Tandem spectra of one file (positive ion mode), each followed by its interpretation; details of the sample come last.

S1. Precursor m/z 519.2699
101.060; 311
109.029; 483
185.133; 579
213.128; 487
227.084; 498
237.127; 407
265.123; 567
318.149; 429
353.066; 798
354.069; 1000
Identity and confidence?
Fragments with one fitting formula: 109.029 C6H5O2+, 101.060 C5H9O2+. Elutes at 11.0 min.

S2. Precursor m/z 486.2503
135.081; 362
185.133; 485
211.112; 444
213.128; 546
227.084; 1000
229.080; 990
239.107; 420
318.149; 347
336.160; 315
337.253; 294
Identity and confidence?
Fragments with one fitting formula: 135.081 C9H11O+. Elutes at 10.9 min.

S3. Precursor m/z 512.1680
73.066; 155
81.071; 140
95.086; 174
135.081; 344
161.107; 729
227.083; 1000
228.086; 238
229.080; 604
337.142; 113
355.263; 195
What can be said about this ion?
Ion C25H31KNO8+, likely [M+K]+ of C25H31NO8; structure open. This ion alone may not settle the call. Elutes at 11.0 min.
Fragment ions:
- 73.066 C4H9O+
- 81.071 C6H9+
- 95.086 C7H11+
- 135.081 C9H11O+
- 227.083 C13H16KO+
- 337.142 C16H26KO5+

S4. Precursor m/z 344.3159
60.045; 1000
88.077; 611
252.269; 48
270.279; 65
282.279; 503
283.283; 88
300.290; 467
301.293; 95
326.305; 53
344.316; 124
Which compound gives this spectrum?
Ion C20H42NO3+, likely [M+H]+ of C20H41NO3; structure open. Elutes at 11.1 min.
Fragment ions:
- 60.045 C2H6NO+
- 88.077 C4H10NO+
- 252.269 C17H34N+ (C3H8O3 lost)
- 270.279 C17H36NO+ (C3H6O2 lost)
- 282.279 C18H36NO+ (C2H6O2 lost)
- 300.290 C18H38NO2+ (C2H4O lost)
- 326.305 C20H40NO2+ (H2O lost)
- 344.316 C20H42NO3+ (precursor)
Structure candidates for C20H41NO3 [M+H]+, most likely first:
- 0.39 4-(hydroxymethyl)-2-methyl-6-tetradecyl-1,3-oxazinan-5-ol, CCCCCCCCCCCCCCC1OC(C)NC(CO)C1O
- 0.61 none of these

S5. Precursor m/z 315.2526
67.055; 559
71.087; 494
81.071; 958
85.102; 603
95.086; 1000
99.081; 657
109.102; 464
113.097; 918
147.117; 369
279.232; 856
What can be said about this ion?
Ion C18H35O4+, likely [M+H]+ of C18H34O4; structure open. Elutes at 11.0 min.
Fragment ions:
- 67.055 C5H7+
- 71.087 C5H11+
- 81.071 C6H9+
- 85.102 C6H13+
- 95.086 C7H11+
- 99.081 C6H11O+
- 109.102 C8H13+
- 113.097 C7H13O+
- 147.117 C11H15+
- 279.232 C18H31O2+ (2 H2O lost)

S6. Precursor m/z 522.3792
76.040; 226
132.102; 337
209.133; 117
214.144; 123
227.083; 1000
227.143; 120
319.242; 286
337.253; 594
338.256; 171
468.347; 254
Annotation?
The ion is C30H52NO6+. Elutes at 11.0 min.

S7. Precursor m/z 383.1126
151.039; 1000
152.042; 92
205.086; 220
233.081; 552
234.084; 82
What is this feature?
Ion C21H19O7+, likely [M+H]+ of C21H18O7; structure open. Elutes at 11.1 min.
Fragment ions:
- 151.039 C8H7O3+
- 205.086 C12H13O3+
- 233.081 C13H13O4+
Structure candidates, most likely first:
- 0.32 mitorubrin, CC=CC1=CC2=CC(=O)C(C)(OC(=O)c3c(C)cc(O)cc3O)C(=O)C2=CO1 as [M+H]+
- 0.06 Talaraculone F, Cc1cc(O)cc(O)c1C(=O)OC1C2=COC(C=CCO)=CC2=CC(=O)C1(C)O as [M+H-H2O]+
- 0.05 Purpurquinone C, CC=CC1=CC2=CC(=O)C(C)(OC(=O)c3c(C)cc(O)cc3O)C(=O)C2(O)CO1 as [M+H-H2O]+
- 0.57 none of these

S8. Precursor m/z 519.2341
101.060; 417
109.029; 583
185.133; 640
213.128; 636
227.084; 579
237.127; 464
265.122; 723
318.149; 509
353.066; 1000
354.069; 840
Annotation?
Best ion formula, uncertain: C26H35N2O9+. This ion alone may not settle the call. Elutes at 11.0 min.
Fragment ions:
- 101.060 C5H9O2+
- 109.029 C6H5O2+
- 185.133 C14H17+
- 213.128 C15H17O+
- 237.127 C17H17O+
- 265.122 C18H17O2+
- 354.069 C14H14N2O9+•

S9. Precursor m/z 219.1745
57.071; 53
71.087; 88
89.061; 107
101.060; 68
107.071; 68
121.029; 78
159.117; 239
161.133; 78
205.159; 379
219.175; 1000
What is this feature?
The ion is C15H23O+. This scan alone may not settle the call. Elutes at 11.1 min.
Fragment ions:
- 57.071 C4H9+
- 71.087 C5H11+
- 159.117 C12H15+ (C3H8O lost)
- 161.133 C12H17+ (C3H6O lost)
- 205.159 C14H21O+ (CH2 lost)
- 219.175 C15H23O+ (precursor)
Structure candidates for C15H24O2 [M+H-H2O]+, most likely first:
- 0.10 2,6-di-tert-butyl-4-methoxyphenol, COc1cc(C(C)(C)C)c(O)c(C(C)(C)C)c1
- 0.09 3,5-Di-tert-butyl-4-hydroxybenzyl alcohol, CC(C)(C)c1cc(CO)cc(C(C)(C)C)c1O
- 0.81 none of these

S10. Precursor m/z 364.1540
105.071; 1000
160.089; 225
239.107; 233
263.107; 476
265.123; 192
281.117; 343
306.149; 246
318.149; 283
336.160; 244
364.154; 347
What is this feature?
Best ion formula, uncertain: C22H22NO4+. Elutes at 11.1 min.
Fragment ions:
- 105.071 C8H9+
- 160.089 C11H12O+•
- 239.107 C16H15O2+
- 263.107 C18H15O2+
- 265.123 C18H17O2+ (C4H5NO2 lost)
- 281.117 C18H17O3+ (C4H5NO lost)
- 306.149 C20H20NO2+ (C2H2O2 lost)
- 318.149 C21H20NO2+ (CH2O2 lost)
- 336.160 C21H22NO3+ (CO lost)
- 364.154 C22H22NO4+ (precursor)

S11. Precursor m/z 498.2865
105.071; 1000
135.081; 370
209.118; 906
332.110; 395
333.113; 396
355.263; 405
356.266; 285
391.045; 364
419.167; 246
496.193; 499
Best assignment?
Fragments with one fitting formula: 135.081 C9H11O+, 105.071 C8H9+. Elutes at 11.1 min.

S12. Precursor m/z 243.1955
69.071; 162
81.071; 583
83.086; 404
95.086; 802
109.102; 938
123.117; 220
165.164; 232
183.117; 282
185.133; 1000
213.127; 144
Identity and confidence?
Fragments with one fitting formula: 165.164 C12H21+, 123.117 C9H15+, 109.102 C8H13+, 95.086 C7H11+, 83.086 C6H11+, 81.071 C6H9+, 69.071 C5H9+. Elutes at 11.1 min.

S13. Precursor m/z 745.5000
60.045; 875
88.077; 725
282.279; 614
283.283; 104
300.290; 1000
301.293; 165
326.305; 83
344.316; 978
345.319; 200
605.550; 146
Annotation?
Fragments with one fitting formula: 88.077 C4H10NO+. Elutes at 11.0 min.

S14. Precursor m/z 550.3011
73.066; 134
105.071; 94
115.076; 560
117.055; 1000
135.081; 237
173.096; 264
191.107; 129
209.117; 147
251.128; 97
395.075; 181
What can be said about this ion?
Best ion formula, uncertain: C29H44NO9+. Elutes at 11.1 min.
Fragment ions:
- 73.066 C4H9O+
- 105.071 C8H9+
- 115.076 C6H11O2+
- 117.055 C5H9O3+
- 135.081 C9H11O+
- 173.096 C12H13O+
- 191.107 C12H15O2+
- 209.117 C12H17O3+
- 251.128 C14H19O4+

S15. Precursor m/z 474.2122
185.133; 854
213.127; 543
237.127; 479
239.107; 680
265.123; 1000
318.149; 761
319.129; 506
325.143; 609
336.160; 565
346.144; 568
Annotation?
Likely calcium adduct ion: CaC16H39N4O7Cl+. Elutes at 11.1 min.

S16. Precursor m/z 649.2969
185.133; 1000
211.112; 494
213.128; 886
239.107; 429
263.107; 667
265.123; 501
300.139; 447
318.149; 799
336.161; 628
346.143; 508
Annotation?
Ranked ion formulas (unconfirmed): C32H45N2O12+, score 0.10. Elutes at 11.0 min.

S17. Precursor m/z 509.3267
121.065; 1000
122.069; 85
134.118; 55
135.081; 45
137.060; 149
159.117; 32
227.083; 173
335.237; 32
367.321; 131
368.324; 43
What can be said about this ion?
Fragments with one fitting formula: 134.118 C6H16NO2+, 121.065 C8H9O+. Elutes at 11.1 min.

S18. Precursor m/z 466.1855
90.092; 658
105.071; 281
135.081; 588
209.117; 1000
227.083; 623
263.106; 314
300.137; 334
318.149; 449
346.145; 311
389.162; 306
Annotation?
Best ion formula, uncertain: C26H28NO7+. Elutes at 11.1 min.
Fragment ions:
- 90.092 C4H12NO+
- 105.071 C8H9+
- 135.081 C9H11O+
- 209.117 C12H17O3+
- 263.106 C18H15O2+
- 300.137 C18H20O4+•
- 318.149 C21H20NO2+
- 346.145 C22H20NO3+
- 389.162 C21H25O7+ (C5H3N lost)

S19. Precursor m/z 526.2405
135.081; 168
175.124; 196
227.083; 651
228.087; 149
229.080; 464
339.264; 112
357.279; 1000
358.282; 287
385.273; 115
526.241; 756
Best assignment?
Fragments with one fitting formula: 135.081 C9H11O+. Ranked ion formulas (unconfirmed): C25H40N3O5S2+, score 0.17. Elutes at 11.0 min.

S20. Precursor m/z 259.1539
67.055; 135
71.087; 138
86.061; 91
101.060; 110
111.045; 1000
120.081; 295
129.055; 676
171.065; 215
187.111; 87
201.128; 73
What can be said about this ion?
Ranked ion formulas (unconfirmed): C13H23O5+, score 0.71. If right, neutral C13H22O5, [M+H]+. If C13H23O5+: assigned ions: 171.065 C8H11O4+, 129.055 C6H9O3+, 111.045 C6H7O2+, 101.060 C5H9O2+, 71.087 C5H11+, 67.055 C5H7+. Elutes at 11.1 min.

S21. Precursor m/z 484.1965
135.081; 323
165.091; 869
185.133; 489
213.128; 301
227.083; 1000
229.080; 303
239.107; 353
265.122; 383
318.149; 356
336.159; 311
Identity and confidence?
Ion C26H30NO8+, likely [M+H]+ of C26H29NO8; structure open. This scan alone may not settle the call. Elutes at 11.1 min.
Fragment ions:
- 135.081 C9H11O+
- 165.091 C10H13O2+
- 185.133 C14H17+
- 213.128 C15H17O+
- 239.107 C16H15O2+
- 265.122 C18H17O2+
- 318.149 C21H20NO2+
- 336.159 C21H22NO3+

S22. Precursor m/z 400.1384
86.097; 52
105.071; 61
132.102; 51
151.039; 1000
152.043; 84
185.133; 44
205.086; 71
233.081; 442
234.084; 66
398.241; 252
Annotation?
Ion C21H22NO7+, likely [M+NH4]+ of C21H18O7; structure open. Elutes at 11.1 min.
Fragment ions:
- 105.071 C8H9+
- 151.039 C8H7O3+
- 185.133 C14H17+
- 205.086 C12H13O3+
- 233.081 C13H13O4+
Structure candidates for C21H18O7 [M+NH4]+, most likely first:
- 0.36 mitorubrin, CC=CC1=CC2=CC(=O)C(C)(OC(=O)c3c(C)cc(O)cc3O)C(=O)C2=CO1
- 0.64 none of these

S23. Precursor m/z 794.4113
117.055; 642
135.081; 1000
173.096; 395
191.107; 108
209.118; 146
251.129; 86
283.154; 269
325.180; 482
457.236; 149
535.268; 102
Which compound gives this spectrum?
Ion C44H60NO12+, likely [M+NH4]+ of C44H56O12; structure open. Elutes at 11.0 min.
Fragment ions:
- 117.055 C5H9O3+
- 135.081 C9H11O+
- 173.096 C12H13O+
- 191.107 C12H15O2+
- 209.118 C12H17O3+
- 251.129 C14H19O4+
- 283.154 C15H23O5+
- 325.180 C21H25O3+
Structure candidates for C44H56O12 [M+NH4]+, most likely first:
- 0.12 CC(=O)OCC(O)COc1ccc(C(C)(C)c2ccc(OCC(O)COc3ccc(C(C)(C)c4ccc(OCC(O)COCC(O)CO)cc4)cc3)cc2)cc1 (in silico)
- 0.88 none of these

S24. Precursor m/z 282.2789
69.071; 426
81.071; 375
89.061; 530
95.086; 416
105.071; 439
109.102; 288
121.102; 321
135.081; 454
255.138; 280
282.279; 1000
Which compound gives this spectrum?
The ion is C18H36NO+. Elutes at 11.1 min.
Fragment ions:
- 69.071 C5H9+
- 81.071 C6H9+
- 95.086 C7H11+
- 105.071 C8H9+
- 109.102 C8H13+
- 121.102 C9H13+
- 282.279 C18H36NO+ (precursor)

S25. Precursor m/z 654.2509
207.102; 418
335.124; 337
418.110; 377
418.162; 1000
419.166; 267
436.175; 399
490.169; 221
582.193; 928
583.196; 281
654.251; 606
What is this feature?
Unassigned. Elutes at 11.0 min.

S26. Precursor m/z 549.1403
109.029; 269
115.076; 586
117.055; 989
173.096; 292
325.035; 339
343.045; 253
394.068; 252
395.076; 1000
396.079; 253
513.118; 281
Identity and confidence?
Ranked ion formulas (unconfirmed): C29H25O11+, score 0.79. If right, neutral C29H24O11, [M+H]+. If C29H25O11+: assigned ions: 513.118 C29H21O9+, 395.076 C21H15O8+, 343.045 C17H11O8+, 325.035 C17H9O7+, 173.096 C12H13O+, 117.055 C5H9O3+, 115.076 C6H11O2+, 109.029 C6H5O2+. Elutes at 11.2 min.

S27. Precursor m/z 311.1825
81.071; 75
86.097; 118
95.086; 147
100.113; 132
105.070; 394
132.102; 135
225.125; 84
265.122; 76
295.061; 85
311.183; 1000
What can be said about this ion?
Fragments with one fitting formula: 132.102 C6H14NO2+, 105.070 C8H9+, 100.113 C6H14N+, 95.086 C7H11+, 86.097 C5H12N+, 81.071 C6H9+. Possible markers: 86.097 (leucine or isoleucine immonium). Elutes at 11.1 min.

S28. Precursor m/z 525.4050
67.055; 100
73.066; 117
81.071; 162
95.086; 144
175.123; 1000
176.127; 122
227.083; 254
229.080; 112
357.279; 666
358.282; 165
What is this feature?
Fragments with one fitting formula: 95.086 C7H11+, 81.071 C6H9+, 73.066 C4H9O+, 67.055 C5H7+. Ranked ion formulas (unconfirmed): C33H53N2O3+, score 0.46. Elutes at 11.1 min.

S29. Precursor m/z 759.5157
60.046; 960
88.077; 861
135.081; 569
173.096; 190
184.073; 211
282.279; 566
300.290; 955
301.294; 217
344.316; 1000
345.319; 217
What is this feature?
Fragments with one fitting formula: 135.081 C9H11O+, 88.077 C4H10NO+. Elutes at 10.9 min.

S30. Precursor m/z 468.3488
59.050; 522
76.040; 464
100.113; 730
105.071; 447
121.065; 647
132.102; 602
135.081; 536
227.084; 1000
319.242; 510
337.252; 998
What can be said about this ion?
Fragments with one fitting formula: 135.081 C9H11O+, 132.102 C6H14NO2+, 121.065 C8H9O+, 105.071 C8H9+, 100.113 C6H14N+, 76.040 C2H6NO2+. Elutes at 11.0 min.

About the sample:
Organism or sample type: Fusarium fujikuroi
Acquired on: Q Exactive
Study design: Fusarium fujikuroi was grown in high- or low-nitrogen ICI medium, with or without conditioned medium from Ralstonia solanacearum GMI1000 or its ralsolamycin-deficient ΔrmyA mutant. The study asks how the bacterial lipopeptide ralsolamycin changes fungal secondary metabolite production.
Run details: material: culture extract; treatment: unconditioned medium control; medium: low-nitrogen ICI medium (6 mM NH4NO3)
Project: Fusarium
Repository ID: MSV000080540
